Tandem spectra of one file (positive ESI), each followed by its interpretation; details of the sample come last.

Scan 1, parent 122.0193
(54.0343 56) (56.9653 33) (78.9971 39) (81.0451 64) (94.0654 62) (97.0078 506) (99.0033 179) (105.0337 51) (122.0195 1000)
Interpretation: Not annotated. tR 0.6 min.

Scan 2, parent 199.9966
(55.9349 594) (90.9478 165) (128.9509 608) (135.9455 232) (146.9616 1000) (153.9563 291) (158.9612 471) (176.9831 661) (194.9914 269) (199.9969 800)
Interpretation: Reads as inorganic or metal-containing ion. Confidence 0.80. tR 0.6 min.

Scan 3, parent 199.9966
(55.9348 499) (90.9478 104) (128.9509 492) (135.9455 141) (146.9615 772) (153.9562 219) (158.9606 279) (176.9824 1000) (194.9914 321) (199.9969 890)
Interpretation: Reads as inorganic or metal-containing ion. Confidence 0.80. tR 0.8 min.

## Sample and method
Organism: Camellia sinensis
MS platform: Thermo Q-Exactive Focus
Treatment: Fuzhuan brick tea
Factory: Hunan Baishaxi Tea Factory Co. Ltd
Material: dark tea leaves
Time: 1 years storage
Data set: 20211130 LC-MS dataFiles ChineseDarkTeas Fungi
